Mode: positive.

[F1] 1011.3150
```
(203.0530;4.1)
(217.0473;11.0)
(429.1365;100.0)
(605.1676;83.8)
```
Tentative composition C40H60NaO28+. Another ion of the same compound would help confirm this. (p = 0.59). Elutes at 2.9 min.
Annotated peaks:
- 429.1365 C17H26NaO11+
- 217.0473 C10H10NaO4+
- 203.0530 C6H12NaO6+

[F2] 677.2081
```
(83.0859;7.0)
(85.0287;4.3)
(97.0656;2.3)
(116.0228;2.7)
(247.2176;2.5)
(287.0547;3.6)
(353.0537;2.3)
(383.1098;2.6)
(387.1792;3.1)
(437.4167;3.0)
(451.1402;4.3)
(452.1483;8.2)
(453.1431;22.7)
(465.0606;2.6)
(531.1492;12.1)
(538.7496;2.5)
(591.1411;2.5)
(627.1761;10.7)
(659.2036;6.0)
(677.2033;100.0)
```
Low-mass fragments fit 85.0287 C4H5O2+, 83.0859 C6H11+. No formula scored well. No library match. Elutes at 3.3 min.

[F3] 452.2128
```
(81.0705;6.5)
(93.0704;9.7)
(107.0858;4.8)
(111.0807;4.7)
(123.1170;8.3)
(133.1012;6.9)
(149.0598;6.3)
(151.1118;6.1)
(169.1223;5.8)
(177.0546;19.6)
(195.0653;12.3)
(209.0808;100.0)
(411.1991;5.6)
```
Likely formula C19H30O11 ([M+NH4]+, ion C19H34NO11+). Class: Prenol lipids. (p = 0.87). Elutes at 3.2 min.
Ranked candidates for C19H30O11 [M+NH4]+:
- 7-O-Ethylmorroniside, CCOC1CC2C(C(=O)OC)=COC(OC3OC(CO)C(O)C(O)C3O)C2C(C)O1, p=36%
- Secologanin dimethyl acetal, C=CC1C(OC2OC(CO)C(O)C(O)C2O)OC=C(C(=O)OC)C1CC(OC)OC, p=4%
- CCOC1CC(C)(O)C2C(OC3OC(CO)C(O)C(O)C3O)OC=C(C(=O)OC)C12 (in silico), p=4%
- CCOC1(C)CC(O)C2C(C(=O)OC)=COC(OC3OC(CO)C(O)C(O)C3O)C21 (in silico), p=3%
- none of these, p=53%
Annotated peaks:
- 209.0808 C11H13O4+
- 195.0653 C10H11O4+
- 177.0546 C10H9O3+
- 169.1223 C10H17O2+
- 151.1118 C10H15O+
- 149.0598 C9H9O2+
- 133.1012 C10H13+
- 123.1170 C9H15+
- 111.0807 C7H11O+
- 107.0858 C8H11+
- 93.0704 C7H9+
- 81.0705 C6H9+

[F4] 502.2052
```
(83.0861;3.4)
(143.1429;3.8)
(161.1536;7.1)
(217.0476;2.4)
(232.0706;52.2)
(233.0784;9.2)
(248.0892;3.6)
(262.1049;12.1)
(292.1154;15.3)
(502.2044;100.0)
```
Likely formula C24H33NO9 ([M+Na]+, ion C24H33NNaO9+). (p = 0.75). Elutes at 3.1 min.
Ranked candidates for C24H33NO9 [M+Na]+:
- COc1cc(C(NCCO)C(CO)Oc2c(OC)cc(C=CCO)cc2OC)cc(OC)c1O (in silico), p=16%
- none of these, p=84%
Annotated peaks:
- 502.2044 precursor
- 292.1154 C13H19NNaO5+
- 262.1049 C12H17NNaO4+
- 248.0892 C11H15NNaO4+
- 233.0784 C11H14NaO4+
- 232.0706 C11H13NaO4+•
- 217.0476 C10H10NaO4+
- 161.1536 C9H21O2+
- 143.1429 C9H19O+
- 83.0861 C6H11+

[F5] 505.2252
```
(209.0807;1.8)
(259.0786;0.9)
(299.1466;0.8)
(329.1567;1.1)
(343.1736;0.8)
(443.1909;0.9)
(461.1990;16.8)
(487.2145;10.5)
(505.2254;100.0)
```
Tentative composition C21H38NaO12+. (p = 0.51). Elutes at 3.0 min.
Annotated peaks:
- 505.2254 precursor
- 487.2145 C21H36NaO11+ loss of H2O
- 461.1990 C19H34NaO11+ loss of C2H4O
- 343.1736 C15H28NaO7+ loss of C6H10O5
- 329.1567 C14H26NaO7+ loss of C7H12O5
- 299.1466 C13H24NaO6+
- 259.0786 C9H16NaO7+
- 209.0807 C11H13O4+

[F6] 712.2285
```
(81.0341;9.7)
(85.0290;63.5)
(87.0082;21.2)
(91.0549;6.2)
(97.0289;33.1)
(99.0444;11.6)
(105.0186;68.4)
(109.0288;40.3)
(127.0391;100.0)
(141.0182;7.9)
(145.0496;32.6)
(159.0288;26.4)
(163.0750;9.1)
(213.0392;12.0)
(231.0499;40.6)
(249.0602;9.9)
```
Likely formula C28H38O20 ([M+NH4]+, ion C28H42NO20+). (p = 0.88). Elutes at 3.1 min.
Annotated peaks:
- 249.0602 C9H13O8+
- 231.0499 C9H11O7+
- 213.0392 C9H9O6+
- 163.0750 C10H11O2+
- 159.0288 C6H7O5+
- 145.0496 C6H9O4+
- 141.0182 C6H5O4+
- 127.0391 C6H7O3+
- 109.0288 C6H5O2+
- 105.0186 C3H5O4+
- 99.0444 C5H7O2+
- 97.0289 C5H5O2+
- 91.0549 C7H7+
- 87.0082 C3H3O3+
- 85.0290 C4H5O2+
- 81.0341 C5H5O+

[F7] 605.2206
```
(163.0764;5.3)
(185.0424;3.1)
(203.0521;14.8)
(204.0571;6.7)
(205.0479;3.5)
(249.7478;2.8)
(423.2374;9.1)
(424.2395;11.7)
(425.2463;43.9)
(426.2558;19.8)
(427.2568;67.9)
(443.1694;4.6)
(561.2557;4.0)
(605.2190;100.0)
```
Tentative composition C28H38NaO13+. Another ion of the same compound would help confirm this. Elutes at 3.4 min.

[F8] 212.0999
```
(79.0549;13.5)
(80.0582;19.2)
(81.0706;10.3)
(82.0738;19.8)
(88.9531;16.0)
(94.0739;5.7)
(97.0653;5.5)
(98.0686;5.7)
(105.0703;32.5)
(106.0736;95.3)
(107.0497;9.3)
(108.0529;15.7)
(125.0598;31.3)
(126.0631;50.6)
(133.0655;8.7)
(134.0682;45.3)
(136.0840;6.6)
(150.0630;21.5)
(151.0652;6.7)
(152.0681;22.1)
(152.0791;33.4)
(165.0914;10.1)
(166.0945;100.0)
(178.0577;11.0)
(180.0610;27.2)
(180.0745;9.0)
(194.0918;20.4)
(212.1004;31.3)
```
The ion is C11H15O4+. The selected precursor is its M+1 isotope peak. Elutes at 3.3 min.

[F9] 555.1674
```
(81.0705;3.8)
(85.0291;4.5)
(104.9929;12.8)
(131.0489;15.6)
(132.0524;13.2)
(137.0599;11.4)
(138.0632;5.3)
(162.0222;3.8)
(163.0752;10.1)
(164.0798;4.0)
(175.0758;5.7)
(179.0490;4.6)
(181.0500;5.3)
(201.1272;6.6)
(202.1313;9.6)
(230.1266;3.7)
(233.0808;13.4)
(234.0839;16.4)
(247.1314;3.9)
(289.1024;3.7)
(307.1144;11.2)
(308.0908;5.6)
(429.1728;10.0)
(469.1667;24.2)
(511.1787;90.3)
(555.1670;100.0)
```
Tentative composition C23H32NaO14+. This scan alone may not settle the call. (p = 0.74). Elutes at 3.2 min.
Annotated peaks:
- 555.1670 precursor
- 511.1787 C22H32NaO12+ loss of CO2
- 289.1024 C23H13+
- 247.1314 C13H20NaO3+
- 233.0808 C13H13O4+
- 201.1272 C14H17O+
- 181.0500 C9H9O4+
- 179.0490 C13H7O+
- 175.0758 C11H11O2+
- 163.0752 C10H11O2+
- 137.0599 C8H9O2+
- 131.0489 C9H7O+
- 85.0291 C4H5O2+
- 81.0705 C6H9+

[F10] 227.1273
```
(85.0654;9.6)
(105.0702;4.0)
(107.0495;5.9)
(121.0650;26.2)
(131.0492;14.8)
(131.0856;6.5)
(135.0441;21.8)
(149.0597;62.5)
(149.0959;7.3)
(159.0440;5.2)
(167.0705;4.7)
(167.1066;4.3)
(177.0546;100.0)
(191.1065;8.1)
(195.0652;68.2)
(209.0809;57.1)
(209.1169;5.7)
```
Likely formula C12H18O4 ([M+H]+, ion C12H19O4+). Much of the strong signal is not assigned to this ion. Elutes at 3.0 min.

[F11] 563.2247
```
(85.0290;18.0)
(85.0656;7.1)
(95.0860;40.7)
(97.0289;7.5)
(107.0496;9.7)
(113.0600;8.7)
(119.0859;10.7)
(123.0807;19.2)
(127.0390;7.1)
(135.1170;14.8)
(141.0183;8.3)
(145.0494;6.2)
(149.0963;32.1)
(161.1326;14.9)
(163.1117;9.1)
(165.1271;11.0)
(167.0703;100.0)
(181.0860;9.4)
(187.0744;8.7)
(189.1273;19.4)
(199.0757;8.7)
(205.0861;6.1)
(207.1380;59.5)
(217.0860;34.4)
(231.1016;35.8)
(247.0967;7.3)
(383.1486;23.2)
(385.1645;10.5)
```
Low-mass fragments fit 163.1117 C11H15O+, 161.1326 C12H17+, 149.0963 C10H13O+, 135.1170 C10H15+, 127.0390 C6H7O3+, 123.0807 C8H11O+, 119.0859 C9H11+, 113.0600 C6H9O2+, 107.0496 C7H7O+, 97.0289 C5H5O2+, 95.0860 C7H11+, 85.0290 C4H5O2+. Tentative formulas, best first: C30H36NaO9+, score 0.38. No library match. Elutes at 3.1 min.

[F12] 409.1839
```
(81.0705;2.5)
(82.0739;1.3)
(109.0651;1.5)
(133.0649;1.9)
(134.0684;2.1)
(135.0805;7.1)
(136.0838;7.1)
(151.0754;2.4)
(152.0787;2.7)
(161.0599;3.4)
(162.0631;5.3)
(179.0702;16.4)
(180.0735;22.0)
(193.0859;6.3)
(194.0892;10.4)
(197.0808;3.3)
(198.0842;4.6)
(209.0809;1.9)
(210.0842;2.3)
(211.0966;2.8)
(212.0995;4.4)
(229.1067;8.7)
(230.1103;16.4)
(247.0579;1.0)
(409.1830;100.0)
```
Low-mass fragments fit 135.0805 C9H11O+, 109.0651 C7H9O+, 81.0705 C6H9+. No formula scored well. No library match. Elutes at 3.0 min.

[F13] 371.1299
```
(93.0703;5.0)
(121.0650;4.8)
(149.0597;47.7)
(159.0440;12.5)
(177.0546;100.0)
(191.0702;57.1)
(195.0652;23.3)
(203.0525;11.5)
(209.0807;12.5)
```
Tentative formulas, best first: C15H24N4O3PS+, score 0.12; C15H24NaO9+, score 0.09. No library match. Elutes at 3.1 min.

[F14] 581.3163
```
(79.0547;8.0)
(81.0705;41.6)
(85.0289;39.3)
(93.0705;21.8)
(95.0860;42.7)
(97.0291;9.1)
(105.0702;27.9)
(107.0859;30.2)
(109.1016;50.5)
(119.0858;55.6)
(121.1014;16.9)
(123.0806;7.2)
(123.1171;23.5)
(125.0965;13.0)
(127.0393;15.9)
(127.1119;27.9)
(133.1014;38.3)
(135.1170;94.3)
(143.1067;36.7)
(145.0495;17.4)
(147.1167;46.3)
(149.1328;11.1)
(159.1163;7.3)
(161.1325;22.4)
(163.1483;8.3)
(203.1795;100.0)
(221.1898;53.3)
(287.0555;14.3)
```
Likely formula C27H48O13 ([M+H]+, ion C27H49O13+). (p = 0.87). Elutes at 3.4 min.
Annotated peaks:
- 287.0555 C15H11O6+
- 221.1898 C15H25O+
- 203.1795 C15H23+
- 163.1483 C12H19+
- 161.1325 C12H17+
- 159.1163 C12H15+
- 149.1328 C11H17+
- 147.1167 C11H15+
- 145.0495 C6H9O4+
- 143.1067 C8H15O2+
- 135.1170 C10H15+
- 133.1014 C10H13+
- 127.1119 C8H15O+
- 127.0393 C6H7O3+
- 125.0965 C8H13O+
- 123.1171 C9H15+
- 123.0806 C8H11O+
- 121.1014 C9H13+
- 119.0858 C9H11+
- 109.1016 C8H13+
- 107.0859 C8H11+
- 105.0702 C8H9+
- 97.0291 C5H5O2+
- 95.0860 C7H11+
- 93.0705 C7H9+
- 85.0289 C4H5O2+
- 81.0705 C6H9+
- 79.0547 C6H7+

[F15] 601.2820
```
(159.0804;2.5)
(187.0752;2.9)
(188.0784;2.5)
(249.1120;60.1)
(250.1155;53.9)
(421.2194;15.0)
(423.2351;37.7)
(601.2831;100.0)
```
Tentative composition C27H46NaO13+. (p = 0.66). Elutes at 3.2 min.
Annotated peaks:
- 601.2831 precursor
- 423.2351 C21H36NaO7+ loss of C6H10O6
- 421.2194 C21H34NaO7+ loss of C6H12O6
- 249.1120 C14H17O4+
- 187.0752 C12H11O2+
- 159.0804 C11H11O+

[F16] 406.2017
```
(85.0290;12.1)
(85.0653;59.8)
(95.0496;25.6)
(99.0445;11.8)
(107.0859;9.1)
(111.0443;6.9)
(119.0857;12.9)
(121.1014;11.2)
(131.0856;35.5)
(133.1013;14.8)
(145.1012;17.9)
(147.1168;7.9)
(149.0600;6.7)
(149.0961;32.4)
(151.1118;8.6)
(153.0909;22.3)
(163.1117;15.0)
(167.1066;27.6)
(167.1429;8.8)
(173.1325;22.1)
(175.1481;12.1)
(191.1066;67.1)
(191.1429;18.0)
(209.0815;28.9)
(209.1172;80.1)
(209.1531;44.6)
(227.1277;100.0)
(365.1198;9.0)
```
Tentative formulas, best first: C25H28NO4+, score 0.65. If C25H28NO4+: peaks explained: 227.1277 C12H19O4+, 209.1531 C13H21O2+, 209.1172 C12H17O3+, 209.0815 C11H13O4+, 191.1429 C13H19O+, 191.1066 C12H15O2+, 175.1481 C13H19+, 173.1325 C13H17+, 167.1429 C11H19O+, 167.1066 C10H15O2+, 163.1117 C11H15O+, 153.0909 C9H13O2+, 151.1118 C10H15O+, 149.0961 C10H13O+, 149.0600 C9H9O2+, 147.1168 C11H15+, 145.1012 C11H13+, 133.1013 C10H13+, 131.0856 C10H11+, 121.1014 C9H13+, 119.0857 C9H11+, 111.0443 C6H7O2+, 107.0859 C8H11+, 99.0445 C5H7O2+, 95.0496 C6H7O+, 85.0653 C5H9O+, 85.0290 C4H5O2+. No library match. Elutes at 3.0 min.

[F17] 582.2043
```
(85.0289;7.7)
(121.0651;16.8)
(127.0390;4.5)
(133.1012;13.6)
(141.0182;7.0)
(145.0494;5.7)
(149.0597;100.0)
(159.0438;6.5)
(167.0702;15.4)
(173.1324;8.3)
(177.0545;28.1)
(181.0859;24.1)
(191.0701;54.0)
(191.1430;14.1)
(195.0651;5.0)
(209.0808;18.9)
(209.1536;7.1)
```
Low-mass fragments fit 173.1324 C13H17+, 133.1012 C10H13+, 121.0651 C8H9O+, 85.0289 C4H5O2+. Tentative formulas, best first: C23H36NO16+, score 0.42. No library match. Elutes at 3.3 min.

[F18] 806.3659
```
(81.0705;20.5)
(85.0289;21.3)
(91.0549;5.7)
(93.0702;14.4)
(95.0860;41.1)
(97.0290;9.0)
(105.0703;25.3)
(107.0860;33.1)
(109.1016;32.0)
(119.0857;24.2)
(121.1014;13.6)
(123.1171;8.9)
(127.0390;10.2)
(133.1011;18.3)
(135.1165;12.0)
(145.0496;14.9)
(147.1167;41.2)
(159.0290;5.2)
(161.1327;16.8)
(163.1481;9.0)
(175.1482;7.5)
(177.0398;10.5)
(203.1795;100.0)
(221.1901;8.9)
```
Low-mass fragments fit 163.1481 C12H19+, 161.1327 C12H17+, 159.0290 C6H7O5+, 147.1167 C11H15+, 135.1165 C10H15+, 133.1011 C10H13+, 127.0390 C6H7O3+, 123.1171 C9H15+, 121.1014 C9H13+, 119.0857 C9H11+, 109.1016 C8H13+, 107.0860 C8H11+, 105.0703 C8H9+, 97.0290 C5H5O2+, 95.0860 C7H11+, 93.0702 C7H9+, 91.0549 C7H7+, 85.0289 C4H5O2+, 81.0705 C6H9+. No formula scored well. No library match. Elutes at 3.5 min.

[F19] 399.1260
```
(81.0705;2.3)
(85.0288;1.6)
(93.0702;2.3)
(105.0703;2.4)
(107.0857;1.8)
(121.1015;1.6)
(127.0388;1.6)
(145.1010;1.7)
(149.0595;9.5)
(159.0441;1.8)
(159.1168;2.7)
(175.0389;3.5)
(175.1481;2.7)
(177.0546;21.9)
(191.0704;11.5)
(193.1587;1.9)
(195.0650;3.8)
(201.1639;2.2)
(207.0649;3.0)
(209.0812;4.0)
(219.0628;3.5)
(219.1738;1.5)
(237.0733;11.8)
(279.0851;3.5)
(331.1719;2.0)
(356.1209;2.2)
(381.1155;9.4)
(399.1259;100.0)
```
Tentative composition C16H24NaO10+. (p = 0.84). Elutes at 3.0 min.
Ranked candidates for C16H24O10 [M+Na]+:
- loganic acid, CC1C(O)CC2C(C(=O)O)=COC(OC3OC(CO)C(O)C(O)C3O)C21, p=26%
- none of these, p=74%
Annotated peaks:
- 399.1259 precursor
- 381.1155 C16H22NaO9+ loss of H2O
- 279.0851 C12H16NaO6+ loss of C4H8O4
- 237.0733 C10H14NaO5+ loss of C6H10O5
- 219.0628 C10H12NaO4+ loss of C6H12O6
- 209.0812 C11H13O4+ loss of C5H11NaO6
- 207.0649 C11H11O4+ loss of C5H13NaO6
- 195.0650 C10H11O4+
- 193.1587 C13H21O+
- 191.0704 C11H11O3+
- 177.0546 C10H9O3+
- 175.1481 C13H19+
- 175.0389 C10H7O3+
- 159.1168 C12H15+
- 159.0441 C10H7O2+
- 149.0595 C9H9O2+
- 145.1010 C11H13+
- 127.0388 C6H7O3+
- 121.1015 C9H13+
- 107.0857 C8H11+
- 105.0703 C8H9+
- 93.0702 C7H9+
- 85.0288 C4H5O2+
- 81.0705 C6H9+

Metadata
Sample origin: Stachytarpheta cayennensis
MS platform: Q Exactive
Preparation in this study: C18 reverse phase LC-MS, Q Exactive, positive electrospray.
Material: plant
Method: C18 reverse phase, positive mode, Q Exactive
Extract: methanol-water (4:1)
Latitude and longitude as deposited: 21.62 N, 158.02 W
Project: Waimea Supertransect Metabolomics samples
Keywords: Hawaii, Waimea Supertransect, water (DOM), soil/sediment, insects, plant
